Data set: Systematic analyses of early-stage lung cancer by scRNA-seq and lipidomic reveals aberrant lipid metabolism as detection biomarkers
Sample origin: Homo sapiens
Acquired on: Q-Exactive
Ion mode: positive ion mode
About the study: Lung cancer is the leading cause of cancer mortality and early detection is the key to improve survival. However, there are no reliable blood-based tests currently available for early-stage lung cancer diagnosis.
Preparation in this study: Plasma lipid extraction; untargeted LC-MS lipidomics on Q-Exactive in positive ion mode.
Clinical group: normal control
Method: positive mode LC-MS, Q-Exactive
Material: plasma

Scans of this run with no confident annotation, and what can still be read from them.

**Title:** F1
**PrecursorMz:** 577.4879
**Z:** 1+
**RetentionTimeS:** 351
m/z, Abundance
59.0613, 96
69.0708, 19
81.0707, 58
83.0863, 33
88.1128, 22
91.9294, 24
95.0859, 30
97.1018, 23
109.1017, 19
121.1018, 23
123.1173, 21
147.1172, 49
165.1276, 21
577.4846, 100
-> Ion formula probably C36H65O5+. This spectrum alone may not be enough to confirm it.
Peaks:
69.0708 C5H9+
81.0707 C6H9+
83.0863 C6H11+
95.0859 C7H11+
97.1018 C7H13+
109.1017 C8H13+
121.1018 C9H13+
123.1173 C9H15+
147.1172 C11H15+
165.1276 C11H17O+
577.4846 precursor

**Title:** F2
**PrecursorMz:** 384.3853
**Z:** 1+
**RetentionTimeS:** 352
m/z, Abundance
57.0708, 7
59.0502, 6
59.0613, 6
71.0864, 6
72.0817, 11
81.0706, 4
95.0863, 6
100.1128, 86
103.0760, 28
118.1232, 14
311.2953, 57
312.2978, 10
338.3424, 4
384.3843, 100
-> [M+H]+ of C24H49NO2; a weak lead is Diethylaminoethyl stearate, CCCCCCCCCCCCCCCCCC(=O)OCCN(CC)CC or something close to it.
Chance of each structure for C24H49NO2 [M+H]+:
59% Diethylaminoethyl stearate, CCCCCCCCCCCCCCCCCC(=O)OCCN(CC)CC
41% none of these
Peaks:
57.0708 C4H9+
59.0502 C3H7O+
71.0864 C5H11+
72.0817 C4H10N+
81.0706 C6H9+
95.0863 C7H11+
100.1128 C6H14N+
103.0760 C5H11O2+
118.1232 C6H16NO+
311.2953 C20H39O2+ loss of C4H11N
338.3424 C22H44NO+ loss of C2H6O
384.3843 precursor

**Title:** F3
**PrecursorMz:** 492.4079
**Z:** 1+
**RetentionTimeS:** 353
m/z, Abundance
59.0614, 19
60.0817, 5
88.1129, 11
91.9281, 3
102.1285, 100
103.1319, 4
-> Ion formula probably C30H54NO4+.
Peaks:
60.0817 C3H10N+
88.1129 C5H14N+
102.1285 C6H16N+

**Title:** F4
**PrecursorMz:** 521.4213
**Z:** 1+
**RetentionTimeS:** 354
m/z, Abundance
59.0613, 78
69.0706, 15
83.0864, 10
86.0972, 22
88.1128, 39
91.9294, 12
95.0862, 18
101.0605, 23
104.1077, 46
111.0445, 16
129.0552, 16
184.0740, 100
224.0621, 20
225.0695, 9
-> Fragments with one fitting formula: 104.1077 C5H14NO+, 95.0862 C7H11+, 88.1128 C5H14N+, 86.0972 C5H12N+, 83.0864 C6H11+, 69.0706 C5H9+, 59.0613 C2H7N2+.

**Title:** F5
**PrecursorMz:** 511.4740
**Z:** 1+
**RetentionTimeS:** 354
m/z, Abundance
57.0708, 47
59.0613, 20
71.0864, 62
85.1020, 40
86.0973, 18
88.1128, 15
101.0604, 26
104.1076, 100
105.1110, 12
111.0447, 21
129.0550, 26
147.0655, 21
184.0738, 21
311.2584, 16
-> Fragments with one fitting formula: 104.1076 C5H14NO+, 88.1128 C5H14N+, 86.0973 C5H12N+, 85.1020 C6H13+, 71.0864 C5H11+, 59.0613 C2H7N2+, 57.0708 C4H9+.

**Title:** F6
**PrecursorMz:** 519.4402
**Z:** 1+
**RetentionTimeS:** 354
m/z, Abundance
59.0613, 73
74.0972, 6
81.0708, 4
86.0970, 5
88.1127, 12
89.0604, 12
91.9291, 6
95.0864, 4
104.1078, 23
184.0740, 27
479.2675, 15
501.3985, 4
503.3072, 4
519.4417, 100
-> Fragments with one fitting formula: 104.1078 C5H14NO+, 95.0864 C7H11+, 89.0604 C4H9O2+, 88.1127 C5H14N+, 86.0970 C5H12N+, 81.0708 C6H9+, 74.0972 C4H12N+, 59.0613 C2H7N2+.

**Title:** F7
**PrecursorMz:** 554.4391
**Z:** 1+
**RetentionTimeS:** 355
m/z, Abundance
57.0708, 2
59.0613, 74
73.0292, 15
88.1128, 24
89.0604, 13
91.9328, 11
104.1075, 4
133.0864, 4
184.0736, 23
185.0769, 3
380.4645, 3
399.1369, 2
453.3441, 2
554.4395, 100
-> Fragments with one fitting formula: 89.0604 C4H9O2+, 88.1128 C5H14N+, 73.0292 C3H5O2+, 59.0613 C2H7N2+.

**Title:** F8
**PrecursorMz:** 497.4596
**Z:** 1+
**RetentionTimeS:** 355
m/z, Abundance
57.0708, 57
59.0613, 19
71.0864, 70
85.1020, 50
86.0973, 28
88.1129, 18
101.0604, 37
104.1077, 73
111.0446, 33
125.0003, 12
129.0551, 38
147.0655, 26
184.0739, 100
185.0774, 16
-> Fragments with one fitting formula: 104.1077 C5H14NO+, 88.1129 C5H14N+, 86.0973 C5H12N+, 85.1020 C6H13+, 71.0864 C5H11+, 59.0613 C2H7N2+, 57.0708 C4H9+.

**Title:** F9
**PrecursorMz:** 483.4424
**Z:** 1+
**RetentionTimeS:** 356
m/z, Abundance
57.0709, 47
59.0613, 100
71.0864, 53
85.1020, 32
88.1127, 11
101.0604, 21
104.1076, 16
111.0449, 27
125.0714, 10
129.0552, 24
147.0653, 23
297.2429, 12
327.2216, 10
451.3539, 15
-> Likely formula C30H58O4 ([M+H]+, ion C30H59O4+). A better scan would help confirm this.
Chance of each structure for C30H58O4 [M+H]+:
15% bis(10-methylundecyl) hexanedioate, CC(C)CCCCCCCCCOC(=O)CCCCC(=O)OCCCCCCCCCC(C)C
14% didodecyl hexanedioate, CCCCCCCCCCCCOC(=O)CCCCC(=O)OCCCCCCCCCCCC
4% bis(2-ethyldecyl) hexanedioate, CCCCCCCCC(CC)COC(=O)CCCCC(=O)OCC(CC)CCCCCCCC
4% bis(2-butyloctyl) hexanedioate, CCCCCCC(CCCC)COC(=O)CCCCC(=O)OCC(CCCC)CCCCCC
63% none of these
Peaks:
57.0709 C4H9+
71.0864 C5H11+
85.1020 C6H13+
101.0604 C5H9O2+
111.0449 C6H7O2+
129.0552 C6H9O3+
147.0653 C6H11O4+
297.2429 C18H33O3+ loss of C12H26O

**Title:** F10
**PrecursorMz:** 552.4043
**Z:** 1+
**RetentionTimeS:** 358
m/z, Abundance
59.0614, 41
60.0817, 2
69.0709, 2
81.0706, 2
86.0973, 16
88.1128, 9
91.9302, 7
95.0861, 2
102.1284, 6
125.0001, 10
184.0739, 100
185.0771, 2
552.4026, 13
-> Likely the lipid PC O-20:0 (C28H58NO7P, [M+H]+). A better scan would help confirm this.
Peaks:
86.0973 C5H12N+
88.1128 C5H14N+
102.1284 C6H16N+
125.0001 C2H6O4P+
552.4026 precursor

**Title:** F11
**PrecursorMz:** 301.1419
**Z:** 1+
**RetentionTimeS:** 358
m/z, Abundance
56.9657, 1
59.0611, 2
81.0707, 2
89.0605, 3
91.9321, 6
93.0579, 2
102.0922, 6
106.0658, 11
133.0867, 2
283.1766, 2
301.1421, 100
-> Fragments with one fitting formula: 106.0658 C7H8N+, 89.0605 C4H9O2+, 81.0707 C6H9+, 59.0611 C2H7N2+.

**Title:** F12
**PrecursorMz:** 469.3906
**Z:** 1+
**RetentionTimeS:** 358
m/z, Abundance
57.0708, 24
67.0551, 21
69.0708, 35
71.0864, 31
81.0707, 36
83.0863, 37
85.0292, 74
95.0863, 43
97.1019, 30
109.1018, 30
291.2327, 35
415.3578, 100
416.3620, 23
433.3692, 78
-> Ion formula probably C28H53O5+. A better scan would help confirm this.
Peaks:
57.0708 C4H9+
67.0551 C5H7+
69.0708 C5H9+
71.0864 C5H11+
81.0707 C6H9+
83.0863 C6H11+
85.0292 C4H5O2+
95.0863 C7H11+
97.1019 C7H13+
109.1018 C8H13+
415.3578 C28H47O2+ loss of 3 H2O
433.3692 C28H49O3+ loss of 2 H2O

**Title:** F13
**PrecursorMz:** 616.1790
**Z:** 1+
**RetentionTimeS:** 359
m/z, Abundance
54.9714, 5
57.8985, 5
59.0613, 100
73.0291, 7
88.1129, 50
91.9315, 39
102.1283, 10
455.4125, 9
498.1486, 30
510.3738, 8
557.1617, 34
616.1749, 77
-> Fragments with one fitting formula: 102.1283 C6H16N+, 88.1129 C5H14N+, 73.0291 C3H5O2+, 59.0613 C2H7N2+.

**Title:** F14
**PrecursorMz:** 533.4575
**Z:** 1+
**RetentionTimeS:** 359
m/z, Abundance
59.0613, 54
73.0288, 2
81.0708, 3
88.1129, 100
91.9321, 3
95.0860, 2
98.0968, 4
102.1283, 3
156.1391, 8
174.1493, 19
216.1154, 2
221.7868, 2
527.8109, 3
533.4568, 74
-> Ion formula probably C32H62NaO4+. Another ion of the same compound would help confirm this. Some main peaks are unassigned, so the spectrum may be mixed.

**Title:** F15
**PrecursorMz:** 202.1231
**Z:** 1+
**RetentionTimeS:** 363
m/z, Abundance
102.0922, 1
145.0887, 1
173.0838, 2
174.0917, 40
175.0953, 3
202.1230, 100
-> Tentatively 6-ethoxy-2,4-dimethylquinoline, CCOc1ccc2nc(C)cc(C)c2c1 (C13H15NO, [M+H]+).
Chance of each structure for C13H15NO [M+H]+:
67% 6-ethoxy-2,4-dimethylquinoline, CCOc1ccc2nc(C)cc(C)c2c1
33% none of these
Peaks:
174.0917 C11H12NO+ loss of C2H4
202.1230 precursor

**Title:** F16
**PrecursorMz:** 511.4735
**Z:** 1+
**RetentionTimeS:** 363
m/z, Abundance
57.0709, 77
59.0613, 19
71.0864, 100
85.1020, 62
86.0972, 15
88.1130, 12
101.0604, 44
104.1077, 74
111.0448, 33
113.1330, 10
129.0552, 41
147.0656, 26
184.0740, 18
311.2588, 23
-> Fragments with one fitting formula: 113.1330 C8H17+, 104.1077 C5H14NO+, 88.1130 C5H14N+, 86.0972 C5H12N+, 85.1020 C6H13+, 71.0864 C5H11+, 59.0613 C2H7N2+, 57.0709 C4H9+.

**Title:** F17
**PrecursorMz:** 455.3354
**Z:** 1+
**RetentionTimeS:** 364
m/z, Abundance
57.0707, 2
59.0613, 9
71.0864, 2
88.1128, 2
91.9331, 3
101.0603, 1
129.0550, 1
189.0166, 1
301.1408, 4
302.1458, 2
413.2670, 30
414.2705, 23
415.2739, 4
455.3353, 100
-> Ion formula probably C24H48NaO6+. Another ion of the same compound would help confirm this.

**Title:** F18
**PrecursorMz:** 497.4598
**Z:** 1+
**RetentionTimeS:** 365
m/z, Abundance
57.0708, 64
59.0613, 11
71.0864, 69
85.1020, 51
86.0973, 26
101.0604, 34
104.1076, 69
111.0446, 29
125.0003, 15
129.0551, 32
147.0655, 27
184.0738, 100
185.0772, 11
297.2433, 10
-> Fragments with one fitting formula: 104.1076 C5H14NO+, 86.0973 C5H12N+, 85.1020 C6H13+, 71.0864 C5H11+, 59.0613 C2H7N2+, 57.0708 C4H9+.

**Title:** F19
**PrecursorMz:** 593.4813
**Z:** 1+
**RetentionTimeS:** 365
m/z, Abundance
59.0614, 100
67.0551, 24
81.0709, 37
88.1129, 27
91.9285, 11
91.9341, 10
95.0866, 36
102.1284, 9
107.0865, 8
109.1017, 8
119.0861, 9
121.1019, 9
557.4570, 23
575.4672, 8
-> Ion formula probably C36H65O6+. Another ion of the same compound would help confirm this.

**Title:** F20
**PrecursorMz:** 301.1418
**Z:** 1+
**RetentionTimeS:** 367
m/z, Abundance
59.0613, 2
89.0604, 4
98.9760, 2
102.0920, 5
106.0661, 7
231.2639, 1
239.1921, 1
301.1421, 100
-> Fragments with one fitting formula: 106.0661 C7H8N+, 89.0604 C4H9O2+, 59.0613 C2H7N2+.

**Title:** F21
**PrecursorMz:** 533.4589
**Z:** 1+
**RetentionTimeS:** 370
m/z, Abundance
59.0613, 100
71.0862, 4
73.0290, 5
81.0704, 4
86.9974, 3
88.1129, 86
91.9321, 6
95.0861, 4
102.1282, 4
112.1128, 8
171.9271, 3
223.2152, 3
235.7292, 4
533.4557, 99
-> Ion formula C32H62NaO4+; adduct and structure open. Another ion of the same compound would help confirm this. Some main peaks are unassigned, so the spectrum may be mixed.

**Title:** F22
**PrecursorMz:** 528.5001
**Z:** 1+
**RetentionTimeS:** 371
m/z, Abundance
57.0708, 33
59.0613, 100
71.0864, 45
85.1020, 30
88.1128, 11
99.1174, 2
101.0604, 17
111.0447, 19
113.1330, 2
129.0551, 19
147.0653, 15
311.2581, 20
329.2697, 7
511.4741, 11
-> Likely formula C32H62O4 ([M+NH4]+, ion C32H66NO4+). Class: Fatty Acyls.
Chance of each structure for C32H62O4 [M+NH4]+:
16% bis(11-methyldodecyl) hexanedioate, CC(C)CCCCCCCCCCOC(=O)CCCCC(=O)OCCCCCCCCCCC(C)C
12% ditridecyl hexanedioate, CCCCCCCCCCCCCOC(=O)CCCCC(=O)OCCCCCCCCCCCCC
72% none of these
Peaks:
57.0708 C4H9+
71.0864 C5H11+
85.1020 C6H13+
101.0604 C5H9O2+
111.0447 C6H7O2+
129.0551 C6H9O3+
147.0653 C6H11O4+
329.2697 C19H37O4+ loss of C13H29N
511.4741 C32H63O4+ loss of NH3

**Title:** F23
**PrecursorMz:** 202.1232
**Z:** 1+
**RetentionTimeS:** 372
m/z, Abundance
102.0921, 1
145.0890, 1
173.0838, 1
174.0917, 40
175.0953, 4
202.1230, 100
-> Tentatively 6-ethoxy-2,4-dimethylquinoline, CCOc1ccc2nc(C)cc(C)c2c1 (C13H15NO, [M+H]+).
Chance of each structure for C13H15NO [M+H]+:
67% 6-ethoxy-2,4-dimethylquinoline, CCOc1ccc2nc(C)cc(C)c2c1
33% none of these
Peaks:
174.0917 C11H12NO+ loss of C2H4
202.1230 precursor

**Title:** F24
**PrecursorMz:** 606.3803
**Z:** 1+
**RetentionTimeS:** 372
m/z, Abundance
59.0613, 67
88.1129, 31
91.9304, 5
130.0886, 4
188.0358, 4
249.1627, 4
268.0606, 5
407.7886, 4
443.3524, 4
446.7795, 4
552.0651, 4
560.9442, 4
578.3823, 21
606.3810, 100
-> Fragments with one fitting formula: 88.1129 C5H14N+, 59.0613 C2H7N2+.

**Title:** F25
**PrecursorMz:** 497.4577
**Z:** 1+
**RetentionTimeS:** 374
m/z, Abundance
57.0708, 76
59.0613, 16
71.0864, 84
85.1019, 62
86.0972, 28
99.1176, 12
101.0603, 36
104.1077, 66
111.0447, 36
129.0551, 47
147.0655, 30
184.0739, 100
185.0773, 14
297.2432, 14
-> Fragments with one fitting formula: 104.1077 C5H14NO+, 99.1176 C7H15+, 86.0972 C5H12N+, 85.1019 C6H13+, 71.0864 C5H11+, 59.0613 C2H7N2+, 57.0708 C4H9+.

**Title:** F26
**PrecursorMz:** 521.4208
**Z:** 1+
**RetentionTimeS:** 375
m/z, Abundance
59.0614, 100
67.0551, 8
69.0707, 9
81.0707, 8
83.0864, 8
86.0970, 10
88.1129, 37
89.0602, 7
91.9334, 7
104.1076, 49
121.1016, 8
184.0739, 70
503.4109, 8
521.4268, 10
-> Fragments with one fitting formula: 104.1076 C5H14NO+, 89.0602 C4H9O2+, 88.1129 C5H14N+, 86.0970 C5H12N+, 83.0864 C6H11+, 81.0707 C6H9+, 69.0707 C5H9+, 67.0551 C5H7+, 59.0614 C2H7N2+.

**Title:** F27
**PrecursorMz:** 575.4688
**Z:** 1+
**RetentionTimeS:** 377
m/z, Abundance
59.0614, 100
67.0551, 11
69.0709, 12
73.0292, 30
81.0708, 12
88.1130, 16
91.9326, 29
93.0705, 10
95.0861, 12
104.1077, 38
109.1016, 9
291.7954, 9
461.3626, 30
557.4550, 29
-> Ranked ion formulas (unconfirmed): C32H59N6O3+ (score 0.11, explains 82%). Fragments with one fitting formula: 109.1016 C8H13+, 104.1077 C5H14NO+, 95.0861 C7H11+, 93.0705 C7H9+, 88.1130 C5H14N+, 81.0708 C6H9+, 73.0292 C3H5O2+, 69.0709 C5H9+, 67.0551 C5H7+, 59.0614 C2H7N2+.

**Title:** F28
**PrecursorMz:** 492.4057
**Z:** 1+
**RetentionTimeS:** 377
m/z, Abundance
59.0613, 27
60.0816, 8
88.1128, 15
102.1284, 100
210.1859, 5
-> Ion formula probably C30H54NO4+.
Peaks:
60.0816 C3H10N+
88.1128 C5H14N+
102.1284 C6H16N+
210.1859 C13H24NO+

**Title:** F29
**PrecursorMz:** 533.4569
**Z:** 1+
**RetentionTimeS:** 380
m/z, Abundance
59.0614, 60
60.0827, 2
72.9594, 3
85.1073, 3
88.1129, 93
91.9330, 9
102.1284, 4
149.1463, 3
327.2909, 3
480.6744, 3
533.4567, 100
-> Ion formula C32H62NaO4+; adduct and structure open. Another ion of the same compound would help confirm this. Some main peaks are unassigned, so the spectrum may be mixed.
